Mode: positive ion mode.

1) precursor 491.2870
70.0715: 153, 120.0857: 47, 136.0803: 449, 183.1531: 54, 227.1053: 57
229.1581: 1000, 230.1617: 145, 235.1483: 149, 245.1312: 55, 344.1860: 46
Ion C25H39N4O6+, likely [M+H]+ of C25H38N4O6; structure open. This scan alone may not settle the call. Confidence 0.71. Observed at 3.3 min.
Peak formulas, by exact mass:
  229.1581 = C16H21O+
  235.1483 = C18H19+
  245.1312 = C19H17+
  344.1860 = C20H26NO4+ (loss of C5H13N3O2)

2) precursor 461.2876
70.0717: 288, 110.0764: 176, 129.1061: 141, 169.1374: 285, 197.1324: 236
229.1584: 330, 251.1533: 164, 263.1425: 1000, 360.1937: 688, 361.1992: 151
No formula scored well. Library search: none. Observed at 3.3 min.

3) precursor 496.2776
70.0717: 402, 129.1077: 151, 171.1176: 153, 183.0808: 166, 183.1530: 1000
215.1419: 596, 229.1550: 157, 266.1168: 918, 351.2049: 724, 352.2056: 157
Ion C23H38N5O7+, likely [M+H]+ of C23H37N5O7; structure open. This scan alone may not settle the call. Confidence 0.82. Observed at 3.3 min.
Peak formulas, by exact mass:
  171.1176 = C13H15+
  183.0808 = C13H11O+
  229.1550 = C11H21N2O3+
  266.1168 = C17H16NO2+

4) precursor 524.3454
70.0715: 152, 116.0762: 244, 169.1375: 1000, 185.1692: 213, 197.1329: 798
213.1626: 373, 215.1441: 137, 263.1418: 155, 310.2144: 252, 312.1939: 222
Ion C26H46N5O6+, likely [M+H]+ of C26H45N5O6; structure open. Class: Polypeptides. Confidence 0.95. Observed at 3.4 min.
Peak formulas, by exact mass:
  197.1329 = C15H17+
  213.1626 = C16H21+
  215.1441 = C15H19O+
Structure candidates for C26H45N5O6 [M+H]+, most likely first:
  CC(C)CC(NC(=O)C(N)C(C)C)C(=O)N1CCCC1C(=O)NC(C(=O)N1CCCC1C(=O)O)C(C)C: 45%
  CCC(C)C(NC(=O)C(N)C(C)C)C(=O)N1CCCC1C(=O)NC(C(=O)N1CCCC1C(=O)O)C(C)C (in silico): 5%
  not listed: 50%

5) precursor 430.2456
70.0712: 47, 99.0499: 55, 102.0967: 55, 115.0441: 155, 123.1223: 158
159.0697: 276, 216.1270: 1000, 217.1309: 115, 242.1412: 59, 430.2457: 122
Ion formula C21H36NO8+; adduct and structure open. This scan alone may not settle the call. Much of the strong signal is not assigned to this ion. Observed at 3.4 min.

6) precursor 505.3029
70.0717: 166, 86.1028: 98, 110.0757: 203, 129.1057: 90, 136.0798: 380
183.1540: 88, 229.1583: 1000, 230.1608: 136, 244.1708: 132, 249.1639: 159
Ion C26H41N4O6+, likely [M+H]+ of C26H40N4O6; structure open. Confidence 0.85. Observed at 3.4 min.
Peak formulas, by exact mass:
  229.1583 = C16H21O+
  244.1708 = C16H22NO+
  249.1639 = C19H21+

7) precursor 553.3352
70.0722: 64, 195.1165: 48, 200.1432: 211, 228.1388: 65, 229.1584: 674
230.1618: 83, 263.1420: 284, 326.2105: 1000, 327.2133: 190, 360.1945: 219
[M+H]+ of C26H44N6O7; a weak lead is CCC(C)C(NC(=O)C(N)CC(N)=O)C(=O)N1CCCC1C(=O)N1CCCC1C(=O)NC(CC(C)C)C(=O)O or something close to it. Class: Polypeptides. Confidence 0.52. Observed at 3.4 min.
Peak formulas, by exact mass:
  195.1165 = C15H15+
  200.1432 = C14H18N+
  228.1388 = C15H18NO+
  229.1584 = C16H21O+
  326.2105 = C21H28NO2+
Structure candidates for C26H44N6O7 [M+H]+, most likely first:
  CCC(C)C(NC(=O)C(N)CC(N)=O)C(=O)N1CCCC1C(=O)N1CCCC1C(=O)NC(CC(C)C)C(=O)O: 36%
  CCC(C)C(NC(=O)C1CCCN1C(=O)C1CCCN1C(=O)C(NC(=O)C(N)CC(N)=O)C(C)CC)C(=O)O (in silico): 5%
  CC(C)CC(NC(=O)C1CCCN1C(=O)C1CCCN1C(=O)C(NC(=O)C(N)CCC(N)=O)C(C)C)C(=O)O (in silico): 3%
  not listed: 56%

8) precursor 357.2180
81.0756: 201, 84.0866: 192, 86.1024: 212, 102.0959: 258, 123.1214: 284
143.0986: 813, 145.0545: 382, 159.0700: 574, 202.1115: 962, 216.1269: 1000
Likely magnesium adduct ion: MgC17H34N2O2Cl+. Confidence 0.51. Observed at 3.4 min.

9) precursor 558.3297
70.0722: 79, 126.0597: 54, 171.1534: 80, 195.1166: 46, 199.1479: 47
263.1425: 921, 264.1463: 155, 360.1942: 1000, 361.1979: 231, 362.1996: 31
Likely CC(C)C(N)C(=O)NC(C(=O)N1CCCC1C(=O)N1CCCC1C(=O)NC(Cc1ccccc1)C(=O)O)C(C)C or a close isomer (C29H43N5O6, [M+H]+). Class: Polypeptides. Confidence 0.78. Observed at 3.4 min.
Peak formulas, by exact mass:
  195.1166 = C15H15+
  199.1479 = C15H19+
  263.1425 = C19H19O+
  360.1942 = C19H26N3O4+ (loss of C10H18N2O2)
Structure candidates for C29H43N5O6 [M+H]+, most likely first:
  CC(C)C(N)C(=O)NC(C(=O)N1CCCC1C(=O)N1CCCC1C(=O)NC(Cc1ccccc1)C(=O)O)C(C)C: 78%
  not listed: 22%

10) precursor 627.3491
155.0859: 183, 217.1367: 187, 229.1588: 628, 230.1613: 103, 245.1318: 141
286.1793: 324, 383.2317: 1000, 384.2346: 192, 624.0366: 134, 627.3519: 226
Likely Isoleucine, L-prolyl-phenylalanyl-prolylglycyl-prolyl-, CCC(C)C(NC(=O)C1CCCN1C(=O)CNC(=O)C1CCCN1C(=O)C(Cc1ccccc1)NC(=O)C1CCCN1)C(=O)O or a close isomer (C32H46N6O7, [M+H]+). Class: Polypeptides. Confidence 0.70. Observed at 3.5 min.
Peak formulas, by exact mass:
  155.0859 = C12H11+
  229.1588 = C16H21O+
  245.1318 = C19H17+
  286.1793 = C18H24NO2+
  627.3519 = C32H47N6O7+ precursor
Structure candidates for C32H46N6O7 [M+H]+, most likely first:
  Isoleucine, L-prolyl-phenylalanyl-prolylglycyl-prolyl-, CCC(C)C(NC(=O)C1CCCN1C(=O)CNC(=O)C1CCCN1C(=O)C(Cc1ccccc1)NC(=O)C1CCCN1)C(=O)O: 70%
  CC(C)CC(NC(=O)C1CCCN1C(=O)CNC(=O)C1CCCN1C(=O)C(Cc1ccccc1)NC(=O)C1CCCN1)C(=O)O (in silico): 3%
  not listed: 27%

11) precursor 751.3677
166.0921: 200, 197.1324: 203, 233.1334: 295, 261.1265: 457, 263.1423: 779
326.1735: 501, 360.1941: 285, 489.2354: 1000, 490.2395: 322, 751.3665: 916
Likely CC(C)C(NC(=O)C1CCCN1C(=O)C(N)Cc1ccc(O)cc1)C(=O)NC(CCC(=O)O)C(=O)N1CCCC1C(=O)NC(Cc1ccccc1)C(=O)O or a close isomer (C38H50N6O10, [M+H]+). Class: Carboxylic acids and derivatives. Confidence 0.76. Observed at 3.5 min.
Peak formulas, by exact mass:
  197.1324 = C15H17+
  233.1334 = C18H17+
  261.1265 = C19H17O+
  263.1423 = C19H19O+
  751.3665 = C38H51N6O10+ precursor
Structure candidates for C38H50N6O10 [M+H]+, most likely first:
  CC(C)C(NC(=O)C1CCCN1C(=O)C(N)Cc1ccc(O)cc1)C(=O)NC(CCC(=O)O)C(=O)N1CCCC1C(=O)NC(Cc1ccccc1)C(=O)O: 76%
  not listed: 24%

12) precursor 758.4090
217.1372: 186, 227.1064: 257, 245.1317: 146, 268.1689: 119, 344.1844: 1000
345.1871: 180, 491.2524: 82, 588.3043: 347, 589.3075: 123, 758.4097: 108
Ion C37H56N7O10+, likely [M+H]+ of C37H55N7O10; structure open. Class: Carboxylic acids and derivatives. Confidence 0.88. Observed at 3.5 min.
Peak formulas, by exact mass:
  227.1064 = C15H15O2+
  245.1317 = C19H17+
  268.1689 = C18H22NO+
  758.4097 = C37H56N7O10+ precursor
Structure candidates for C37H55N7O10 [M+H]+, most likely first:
  CC(NC(=O)C(N)C(C)C)C(=O)N1CCCC1C(=O)NC(Cc1ccccc1)C(=O)N1CCCC1C(=O)NC(CCC(=O)O)C(=O)NC(C(=O)O)C(C)C (in silico): 22%
  not listed: 78%

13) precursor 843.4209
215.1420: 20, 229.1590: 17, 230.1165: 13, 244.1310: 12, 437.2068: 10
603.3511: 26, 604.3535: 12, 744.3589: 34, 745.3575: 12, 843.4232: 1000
Ion C38H60N8NaO12+, likely [M+Na]+ of C38H60N8O12; structure open. Another ion of the same compound would help confirm this. Confidence 0.81. Observed at 3.6 min.
Peak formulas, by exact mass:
  229.1590 = C16H21O+
  843.4232 = C38H60N8NaO12+ precursor

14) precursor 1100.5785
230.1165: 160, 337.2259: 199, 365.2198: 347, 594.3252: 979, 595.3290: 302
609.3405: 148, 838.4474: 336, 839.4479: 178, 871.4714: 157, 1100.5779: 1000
Ion formula C55H78N11O13+; adduct and structure open. Class: Carboxylic acids and derivatives. Confidence 0.98. Observed at 3.7 min.

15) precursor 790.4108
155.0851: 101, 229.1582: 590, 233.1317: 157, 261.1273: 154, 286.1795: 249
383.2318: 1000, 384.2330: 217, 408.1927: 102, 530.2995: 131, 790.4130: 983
Likely CCC(C)C(NC(=O)C1CCCN1C(=O)CNC(=O)C1CCCN1C(=O)C(Cc1ccccc1)NC(=O)C1CCCN1C(=O)C(N)Cc1ccc(O)cc1)C(=O)O or a close isomer (C41H55N7O9, [M+H]+). Confidence 0.71. Observed at 3.7 min.
Peak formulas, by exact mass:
  155.0851 = C12H11+
  229.1582 = C16H21O+
  233.1317 = C18H17+
  261.1273 = C19H17O+
  790.4130 = C41H56N7O9+ precursor
Structure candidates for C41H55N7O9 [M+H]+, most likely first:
  CCC(C)C(NC(=O)C1CCCN1C(=O)CNC(=O)C1CCCN1C(=O)C(Cc1ccccc1)NC(=O)C1CCCN1C(=O)C(N)Cc1ccc(O)cc1)C(=O)O: 71%
  not listed: 29%

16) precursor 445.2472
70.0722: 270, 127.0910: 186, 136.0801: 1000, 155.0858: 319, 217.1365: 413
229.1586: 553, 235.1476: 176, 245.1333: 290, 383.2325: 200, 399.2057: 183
Losses from the precursor: C2H6O to 399.2057. No formula scored well. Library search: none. Observed at 3.8 min.

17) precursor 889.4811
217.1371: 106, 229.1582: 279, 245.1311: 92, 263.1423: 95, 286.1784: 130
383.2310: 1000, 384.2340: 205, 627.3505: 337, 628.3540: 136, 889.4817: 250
[M+H]+ of C46H64N8O10; a weak lead is CCC(C)C(NC(=O)C1CCCN1C(=O)CNC(=O)C1CCCN1C(=O)C(Cc1ccccc1)NC(=O)C1CCCN1C(=O)C(Cc1ccc(O)cc1)NC(=O)C(N)C(C)C)C(=O)O or something close to it. Class: Carboxylic acids and derivatives. Confidence 0.51. Observed at 3.8 min.
Peak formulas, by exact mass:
  229.1582 = C16H21O+
  263.1423 = C19H19O+
  889.4817 = C46H65N8O10+ precursor
Structure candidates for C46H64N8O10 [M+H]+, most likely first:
  CCC(C)C(NC(=O)C1CCCN1C(=O)CNC(=O)C1CCCN1C(=O)C(Cc1ccccc1)NC(=O)C1CCCN1C(=O)C(Cc1ccc(O)cc1)NC(=O)C(N)C(C)C)C(=O)O: 38%
  not listed: 62%

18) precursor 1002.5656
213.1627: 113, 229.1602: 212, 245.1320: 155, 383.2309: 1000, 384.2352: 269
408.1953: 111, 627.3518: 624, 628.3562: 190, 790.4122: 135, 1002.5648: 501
Ion C52H76N9O11+, likely [M+H]+ of C52H75N9O11; structure open. Confidence 0.86. Observed at 3.9 min.
Peak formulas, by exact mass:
  213.1627 = C16H21+
  229.1602 = C16H21O+
  1002.5648 = C52H76N9O11+ precursor

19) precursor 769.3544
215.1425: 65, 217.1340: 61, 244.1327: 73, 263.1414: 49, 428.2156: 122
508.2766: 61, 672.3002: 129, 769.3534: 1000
Ion C39H50N6NaO9+, likely [M+Na]+ of C39H50N6O9; structure open. Class: Polypeptides. Another ion of the same compound would help confirm this. Confidence 0.87. Observed at 4.0 min.
Peak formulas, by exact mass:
  217.1340 = C13H17N2O+
  769.3534 = C39H50N6NaO9+ precursor

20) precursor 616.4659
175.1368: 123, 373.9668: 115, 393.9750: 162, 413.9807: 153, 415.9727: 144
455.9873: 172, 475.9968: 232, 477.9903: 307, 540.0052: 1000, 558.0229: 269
Ion formula C30H66NO11+; adduct and structure open. This scan alone may not settle the call. Much of the strong signal is not assigned to this ion. Observed at 4.9 min.

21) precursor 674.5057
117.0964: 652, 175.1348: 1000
Ion formula C33H72NO12+; adduct and structure open. Class: Organooxygen compounds. This scan alone may not settle the call. Confidence 0.97. Observed at 5.1 min.

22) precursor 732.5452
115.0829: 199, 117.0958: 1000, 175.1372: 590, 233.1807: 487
Ion formula C36H78NO13+; adduct and structure open. This scan alone may not settle the call. Much of the strong signal is not assigned to this ion. Observed at 5.3 min.

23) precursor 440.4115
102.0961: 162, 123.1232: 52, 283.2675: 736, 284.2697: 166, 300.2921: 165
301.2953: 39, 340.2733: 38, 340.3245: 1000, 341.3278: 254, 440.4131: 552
Ion formula C27H54NO3+; adduct and structure open. This scan alone may not settle the call. Much of the strong signal is not assigned to this ion. Observed at 5.9 min.

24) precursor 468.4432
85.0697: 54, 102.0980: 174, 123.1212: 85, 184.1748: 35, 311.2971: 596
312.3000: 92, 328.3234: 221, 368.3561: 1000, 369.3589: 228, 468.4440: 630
Ion formula C29H58NO3+; adduct and structure open. This scan alone may not settle the call. Observed at 6.4 min.

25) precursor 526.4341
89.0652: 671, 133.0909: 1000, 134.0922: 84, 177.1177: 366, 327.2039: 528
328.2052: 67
Best ion formula, uncertain: C27H60NO8+. The call may need more than this one scan. Much of the strong signal is not assigned to this ion. Observed at 6.6 min.

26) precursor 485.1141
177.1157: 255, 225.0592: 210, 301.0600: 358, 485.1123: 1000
Best ion formula, uncertain: C23H21F3N2NaO3S+. Another ion of the same compound would help confirm this. Confidence 0.89. Observed at 6.7 min.
Peak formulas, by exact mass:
  225.0592 = C11H13O3S+
  485.1123 = C23H21F3N2NaO3S+ precursor

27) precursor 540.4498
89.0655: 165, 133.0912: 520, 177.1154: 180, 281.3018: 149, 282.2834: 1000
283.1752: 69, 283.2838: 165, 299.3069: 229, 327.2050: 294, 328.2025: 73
Best ion formula, uncertain: C28H62NO8+. Much of the strong signal is not assigned to this ion. Observed at 6.9 min.

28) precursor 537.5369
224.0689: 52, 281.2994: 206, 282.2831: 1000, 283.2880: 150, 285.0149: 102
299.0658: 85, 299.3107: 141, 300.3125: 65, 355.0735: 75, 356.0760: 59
Ion formula C34H69N2O2+; adduct and structure open. This scan alone may not settle the call. Much of the strong signal is not assigned to this ion. Observed at 7.1 min.

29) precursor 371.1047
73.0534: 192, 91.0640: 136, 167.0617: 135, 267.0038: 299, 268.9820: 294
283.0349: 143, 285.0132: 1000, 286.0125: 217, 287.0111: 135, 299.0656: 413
Reads as siloxane background ion. Confidence 0.95. Observed at 7.2 min.

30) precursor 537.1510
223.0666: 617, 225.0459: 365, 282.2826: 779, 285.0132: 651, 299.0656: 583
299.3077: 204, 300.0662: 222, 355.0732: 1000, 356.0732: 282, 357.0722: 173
Reads as siloxane background ion. This scan alone may not settle the call. Confidence 0.93. Observed at 7.2 min.

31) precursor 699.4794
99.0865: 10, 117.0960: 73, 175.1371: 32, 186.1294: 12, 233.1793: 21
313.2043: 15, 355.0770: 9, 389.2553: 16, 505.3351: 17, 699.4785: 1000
Reads as siloxane background ion. This scan alone may not settle the call. Confidence 0.85. Observed at 7.4 min.

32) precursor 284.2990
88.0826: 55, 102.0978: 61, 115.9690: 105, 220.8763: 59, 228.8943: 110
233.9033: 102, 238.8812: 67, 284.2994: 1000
Reads as inorganic or metal-containing ion. This scan alone may not settle the call. Confidence 0.78. Observed at 7.4 min.

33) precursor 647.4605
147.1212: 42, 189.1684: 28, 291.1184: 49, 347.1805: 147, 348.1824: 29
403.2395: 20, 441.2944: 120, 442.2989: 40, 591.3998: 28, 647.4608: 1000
Tentatively Irgafos 168, CC(C)(C)c1ccc(OP(Oc2ccc(C(C)(C)C)cc2C(C)(C)C)Oc2ccc(C(C)(C)C)cc2C(C)(C)C)c(C(C)(C)C)c1 (C42H63O3P, [M+H]+). Class: Benzene and substituted derivatives. Confidence 0.59. Observed at 7.7 min.
Peak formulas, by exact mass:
  291.1184 = C23H15+
  347.1805 = C27H23+
  403.2395 = C24H36O3P+
  591.3998 = C38H56O3P+ (loss of C4H8)
  647.4608 = C42H64O3P+ precursor
Structure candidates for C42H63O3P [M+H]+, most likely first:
  Irgafos 168, CC(C)(C)c1ccc(OP(Oc2ccc(C(C)(C)C)cc2C(C)(C)C)Oc2ccc(C(C)(C)C)cc2C(C)(C)C)c(C(C)(C)C)c1: 59%
  tris(3,5-ditert-butylphenyl) phosphite, CC(C)(C)c1cc(OP(Oc2cc(C(C)(C)C)cc(C(C)(C)C)c2)Oc2cc(C(C)(C)C)cc(C(C)(C)C)c2)cc(C(C)(C)C)c1: 4%
  not listed: 37%

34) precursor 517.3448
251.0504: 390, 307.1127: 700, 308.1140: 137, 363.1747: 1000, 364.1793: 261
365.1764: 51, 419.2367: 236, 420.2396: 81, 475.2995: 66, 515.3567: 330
Ion C31H50O4P+, likely [M+H]+ of C31H49O4P; structure open. Observed at 8.3 min.

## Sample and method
Organism: Staphylococcus aureus
Mass spectrometer: maXis
Preparation in this study: Untargeted reversed-phase C18 HRLC-MS/MS on a maXis instrument.
Medium: CA-MHB
Method: RP-C18 untargeted HRLC-MS/MS, maXis
Data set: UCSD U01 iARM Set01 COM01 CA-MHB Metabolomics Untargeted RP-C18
